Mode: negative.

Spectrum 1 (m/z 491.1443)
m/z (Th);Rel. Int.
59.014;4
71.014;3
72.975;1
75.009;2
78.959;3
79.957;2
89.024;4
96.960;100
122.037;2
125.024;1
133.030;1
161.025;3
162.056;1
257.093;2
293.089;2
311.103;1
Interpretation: Candidate ion formulas, none certain: C21H32ClN2O5S2-, score 0.09. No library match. Collision energy 27.5.

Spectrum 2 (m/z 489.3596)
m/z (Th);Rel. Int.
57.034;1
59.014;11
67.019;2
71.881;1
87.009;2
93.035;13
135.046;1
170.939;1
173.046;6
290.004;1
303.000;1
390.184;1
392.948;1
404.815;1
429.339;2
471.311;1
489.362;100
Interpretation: Precursor loses C2H4O2 to 429.339. Low-mass fragments fit 173.046 C7H9O5-, 93.035 C6H5O-, 87.009 C3H3O3-, 67.019 C4H3O-, 59.014 C2H3O2-, 57.034 C3H5O-. Candidate ion formulas, none certain: C30H49O5-, score 0.34. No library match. Collision energy 27.5.

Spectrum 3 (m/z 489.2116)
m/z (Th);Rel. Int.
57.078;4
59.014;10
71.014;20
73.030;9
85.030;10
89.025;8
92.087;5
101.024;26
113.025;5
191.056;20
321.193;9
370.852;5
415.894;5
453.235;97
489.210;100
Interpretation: Precursor loses HCl to 453.235. Low-mass fragments fit 101.024 C4H5O3-, 89.025 C3H5O3-, 85.030 C4H5O2-, 73.030 C3H5O2-, 71.014 C3H3O2-, 59.014 C2H3O2-. No confident formula. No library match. Collision energy 27.5.

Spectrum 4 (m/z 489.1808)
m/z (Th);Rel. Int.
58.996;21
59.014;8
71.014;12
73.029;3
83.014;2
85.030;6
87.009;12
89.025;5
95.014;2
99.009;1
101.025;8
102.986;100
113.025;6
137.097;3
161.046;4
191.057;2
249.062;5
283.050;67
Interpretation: Low-mass fragments fit 113.025 C5H5O3-, 101.025 C4H5O3-, 87.009 C3H3O3-, 85.030 C4H5O2-, 71.014 C3H3O2-, 59.014 C2H3O2-. Candidate ion formulas, none certain: C23H29N4O6S-, score 0.32. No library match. Collision energy 27.5.

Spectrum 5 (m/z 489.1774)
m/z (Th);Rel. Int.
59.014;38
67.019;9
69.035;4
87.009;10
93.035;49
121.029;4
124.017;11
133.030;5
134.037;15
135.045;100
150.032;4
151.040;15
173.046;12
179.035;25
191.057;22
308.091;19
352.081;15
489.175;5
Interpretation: Candidate ion formulas, none certain: C25H29O10-, score 0.56; C26H25N4O6-, score 0.21; C26H33O5S2-, score 0.15. If right, neutral C25H30O10, [M-H]-. If C25H29O10-: fragments: 191.057 C7H11O6-, 179.035 C9H7O4-, 173.046 C7H9O5-, 151.040 C8H7O3-, 135.045 C8H7O2-, 133.030 C8H5O2-, 93.035 C6H5O-, 87.009 C3H3O3-, 69.035 C4H5O-, 67.019 C4H3O-, 59.014 C2H3O2-. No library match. Collision energy 27.5.

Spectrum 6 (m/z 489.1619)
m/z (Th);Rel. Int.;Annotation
59.014;3;
71.014;3;
89.024;5;C3H5O3-
93.035;6;C6H5O-
101.025;1;
108.022;2;
125.024;2;
134.895;1;
135.045;100;C8H7O2-
191.057;1;
233.067;2;
293.088;11;C11H17O9-
451.184;2;
489.158;2;precursor
Interpretation: C21H29O13-; most likely C20H28O11 as [M+HCOO]-. No structure assigned. Estimated probability 0.77. Collision energy 27.5.

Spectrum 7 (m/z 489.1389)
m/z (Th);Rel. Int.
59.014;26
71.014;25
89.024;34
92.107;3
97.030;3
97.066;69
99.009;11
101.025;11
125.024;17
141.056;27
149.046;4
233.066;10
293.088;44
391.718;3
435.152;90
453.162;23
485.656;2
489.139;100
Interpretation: Precursor loses HCl to 453.162. Low-mass fragments fit 141.056 C7H9O3-, 125.024 C6H5O3-, 101.025 C4H5O3-, 99.009 C4H3O3-, 97.066 C6H9O-, 89.024 C3H5O3-, 71.014 C3H3O2-, 59.014 C2H3O2-. No confident formula. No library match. Collision energy 27.5.

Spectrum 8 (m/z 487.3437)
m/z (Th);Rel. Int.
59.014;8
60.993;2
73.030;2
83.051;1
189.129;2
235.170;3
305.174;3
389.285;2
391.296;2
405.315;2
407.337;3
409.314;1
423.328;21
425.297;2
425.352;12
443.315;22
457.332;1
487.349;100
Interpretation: Precursor loses CH2O2 + H2O to 423.328. Low-mass fragments fit 83.051 C5H7O-, 73.030 C3H5O2-, 59.014 C2H3O2-. No confident formula. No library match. Collision energy 27.5.

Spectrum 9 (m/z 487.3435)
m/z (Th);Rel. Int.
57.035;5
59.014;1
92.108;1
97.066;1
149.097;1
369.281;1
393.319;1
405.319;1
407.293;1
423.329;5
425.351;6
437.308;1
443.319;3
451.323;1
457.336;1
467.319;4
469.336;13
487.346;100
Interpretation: The ion is C30H47O5-. Collision energy 27.5.

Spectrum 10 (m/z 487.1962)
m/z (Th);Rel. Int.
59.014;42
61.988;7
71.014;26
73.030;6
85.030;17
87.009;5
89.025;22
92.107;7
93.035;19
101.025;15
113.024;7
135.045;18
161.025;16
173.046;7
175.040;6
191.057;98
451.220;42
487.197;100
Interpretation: Precursor loses HCl to 451.220. Low-mass fragments fit 173.046 C7H9O5-, 113.024 C5H5O3-, 101.025 C4H5O3-, 93.035 C6H5O-, 89.025 C3H5O3-, 87.009 C3H3O3-, 85.030 C4H5O2-, 73.030 C3H5O2-, 71.014 C3H3O2-, 59.014 C2H3O2-. No confident formula. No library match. Collision energy 27.5.

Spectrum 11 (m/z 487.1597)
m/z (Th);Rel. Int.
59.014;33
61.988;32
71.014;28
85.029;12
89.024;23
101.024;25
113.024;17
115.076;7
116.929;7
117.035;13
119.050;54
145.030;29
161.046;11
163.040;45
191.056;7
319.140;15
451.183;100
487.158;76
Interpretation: Precursor loses HCl to 451.183. Low-mass fragments fit 161.046 C6H9O5-, 115.076 C6H11O2-, 113.024 C5H5O3-, 101.024 C4H5O3-, 89.024 C3H5O3-, 85.029 C4H5O2-, 71.014 C3H3O2-, 59.014 C2H3O2-. No confident formula. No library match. Collision energy 27.5.

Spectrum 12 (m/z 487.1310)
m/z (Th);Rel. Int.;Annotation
57.035;8;C3H5O-
73.029;5;C3H5O2-
89.025;1;
99.009;1;
101.024;73;C4H5O3-
145.014;100;C5H5O5-
191.057;3;
Interpretation: C17H27O16-; most likely C17H28O16 as [M-H]-. No structure assigned. Estimated probability 0.71. Collision energy 27.5.

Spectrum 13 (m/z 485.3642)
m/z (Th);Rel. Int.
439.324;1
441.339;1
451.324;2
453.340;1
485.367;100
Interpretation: Best ion formula, uncertain: C31H49O4-. Collision energy 27.5.

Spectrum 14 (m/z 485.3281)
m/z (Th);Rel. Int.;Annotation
59.014;2;C2H3O2-
71.050;1;C4H7O-
92.101;1;
97.066;4;C6H9O-
116.929;1;
151.113;19;C10H15O-
161.025;2;C9H5O3-
375.272;1;
381.282;1;
407.299;2;
409.272;1;
421.312;1;C29H41O2-
423.329;12;
439.324;8;C29H43O3-
441.343;7;
447.238;1;
467.322;1;
485.328;100;precursor
Interpretation: Best ion formula, uncertain: C30H45O5-. Estimated probability 0.83. Collision energy 27.5.

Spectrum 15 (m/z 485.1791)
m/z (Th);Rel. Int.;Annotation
59.014;19;C2H3O2-
71.014;16;C3H3O2-
73.029;8;C3H5O2-
82.954;100;
85.030;9;C4H5O2-
87.009;7;C3H3O3-
89.024;8;C3H5O3-
96.960;6;
101.024;12;C4H5O3-
113.024;6;C5H5O3-
160.064;5;
161.072;48;C9H9N2O-
175.088;17;C10H11N2O-
189.067;61;C10H9N2O2-
191.056;16;C7H11O6-
203.083;13;C11H11N2O2-
205.087;5;C12H13O3-
485.178;48;precursor
Interpretation: C21H29N2O11-; most likely C21H30N2O11 as [M-H]-. No structure assigned. Estimated probability 0.89. Collision energy 27.5.

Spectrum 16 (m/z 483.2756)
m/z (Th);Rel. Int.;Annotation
59.014;1;C2H3O2-
67.019;1;C4H3O-
73.030;1;C3H5O2-
81.035;2;C5H5O-
83.050;5;C5H7O-
84.022;1;
85.029;1;C4H5O2-
93.035;1;C6H5O-
96.960;1;
111.046;2;C6H7O2-
188.997;1;
267.173;1;
277.196;2;C21H25-
293.191;1;C21H25O-
295.207;2;C21H27O-
321.186;8;C22H25O2-
339.196;2;C22H27O3-
483.276;100;precursor
Interpretation: Best ion formula, uncertain: C29H39O6-. Estimated probability 0.61. Collision energy 27.5.

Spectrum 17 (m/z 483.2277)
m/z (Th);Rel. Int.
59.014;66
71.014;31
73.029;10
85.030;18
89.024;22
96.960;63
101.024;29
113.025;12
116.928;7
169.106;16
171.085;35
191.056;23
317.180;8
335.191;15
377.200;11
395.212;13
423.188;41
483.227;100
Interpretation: Low-mass fragments fit 113.025 C5H5O3-, 101.024 C4H5O3-, 89.024 C3H5O3-, 85.030 C4H5O2-, 73.029 C3H5O2-, 71.014 C3H3O2-, 59.014 C2H3O2-. No confident formula. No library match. Collision energy 27.5.

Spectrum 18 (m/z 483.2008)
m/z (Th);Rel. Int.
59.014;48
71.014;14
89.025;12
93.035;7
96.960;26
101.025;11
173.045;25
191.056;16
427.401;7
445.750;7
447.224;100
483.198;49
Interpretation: Precursor loses HCl to 447.224. Low-mass fragments fit 101.025 C4H5O3-, 93.035 C6H5O-, 89.025 C3H5O3-, 71.014 C3H3O2-, 59.014 C2H3O2-. No confident formula. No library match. Collision energy 27.5.

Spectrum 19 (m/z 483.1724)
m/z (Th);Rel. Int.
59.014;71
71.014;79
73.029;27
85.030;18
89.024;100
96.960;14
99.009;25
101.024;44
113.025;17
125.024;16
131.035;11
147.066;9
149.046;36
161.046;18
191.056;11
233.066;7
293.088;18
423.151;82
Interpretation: Precursor loses C2H4O2 to 423.151. Candidate ion formulas, none certain: C19H31O14-, score 0.85; C22H32N2O6PS-, score 0.09. If C19H31O14-: fragments: 423.151 C17H27O12-, 293.088 C11H17O9-, 233.066 C9H13O7-, 191.056 C7H11O6-, 161.046 C6H9O5-, 149.046 C5H9O5-, 147.066 C6H11O4-, 131.035 C5H7O4-, 125.024 C6H5O3-, 113.025 C5H5O3-, 101.024 C4H5O3-, 99.009 C4H3O3-, 89.024 C3H5O3-, 85.030 C4H5O2-, 73.029 C3H5O2-, 71.014 C3H3O2-, 59.014 C2H3O2-. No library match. Collision energy 27.5.

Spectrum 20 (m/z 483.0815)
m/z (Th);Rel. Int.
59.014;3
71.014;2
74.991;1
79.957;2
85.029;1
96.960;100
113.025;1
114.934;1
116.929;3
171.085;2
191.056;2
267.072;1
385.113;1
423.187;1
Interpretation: Candidate ion formulas, none certain: C17H23O14S-, score 0.70; C18H19N4O10S-, score 0.09. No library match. Collision energy 27.5.

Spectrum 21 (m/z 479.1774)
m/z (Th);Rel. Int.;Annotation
59.014;48;C2H3O2-
71.014;33;C3H3O2-
73.029;12;C3H5O2-
83.014;4;
85.029;9;C4H5O2-
89.024;28;C3H5O3-
96.960;100;
99.009;12;C4H3O3-
101.024;23;C4H5O3-
113.025;10;C5H5O3-
119.035;7;C4H7O4-
131.035;2;
149.046;4;
161.046;4;C6H9O5-
191.056;5;C7H11O6-
419.156;7;C18H27O11-
435.187;4;C19H31O11-
479.177;50;precursor
Interpretation: The ion is C20H31O13-. Estimated probability 1.00. Collision energy 27.5.

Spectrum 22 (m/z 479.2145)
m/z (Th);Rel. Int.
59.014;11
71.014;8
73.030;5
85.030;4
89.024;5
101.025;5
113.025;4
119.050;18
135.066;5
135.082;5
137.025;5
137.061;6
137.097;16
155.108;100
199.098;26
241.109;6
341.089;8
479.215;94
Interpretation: Low-mass fragments fit 155.108 C9H15O2-, 137.097 C9H13O-, 73.030 C3H5O2-, 71.014 C3H3O2-, 59.014 C2H3O2-. Candidate ion formulas, none certain: C21H35O12-, score 0.41; C22H31N4O8-, score 0.20. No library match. Collision energy 27.5.

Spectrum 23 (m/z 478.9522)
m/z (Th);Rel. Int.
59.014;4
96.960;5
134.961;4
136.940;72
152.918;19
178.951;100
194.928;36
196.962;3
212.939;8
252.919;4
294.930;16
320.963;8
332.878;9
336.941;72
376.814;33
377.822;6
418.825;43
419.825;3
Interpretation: Reads as inorganic or metal-containing ion. Estimated probability 0.80. Collision energy 27.5.

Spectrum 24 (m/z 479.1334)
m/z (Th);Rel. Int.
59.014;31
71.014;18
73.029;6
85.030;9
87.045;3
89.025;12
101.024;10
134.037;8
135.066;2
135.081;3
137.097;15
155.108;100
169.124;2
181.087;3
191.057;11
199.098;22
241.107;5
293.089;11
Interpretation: Low-mass fragments fit 155.108 C9H15O2-, 137.097 C9H13O-, 101.024 C4H5O3-, 89.025 C3H5O3-, 85.030 C4H5O2-, 73.029 C3H5O2-, 71.014 C3H3O2-, 59.014 C2H3O2-. No confident formula. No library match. Collision energy 27.5.

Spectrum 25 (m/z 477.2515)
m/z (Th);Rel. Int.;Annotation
59.014;72;C2H3O2-
117.035;15;C8H5O-
134.037;100;C8H6O2-•
135.045;18;C8H7O2-
145.030;15;C9H5O2-
160.017;52;
161.025;41;C9H5O3-
175.040;59;C10H7O3-
183.102;26;C10H15O3-
184.106;19;
193.051;36;C10H9O4-
221.191;18;C15H25O-
276.205;33;
277.208;15;
283.192;14;C16H27O4-
292.236;15;
301.202;18;
477.249;86;precursor
Interpretation: Best ion formula, uncertain: C27H33N4O4-. Estimated probability 0.51. Collision energy 27.5.

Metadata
Organism listed for the study: Crataegus pinnatifida
Acquired on: Q Exactive
Project: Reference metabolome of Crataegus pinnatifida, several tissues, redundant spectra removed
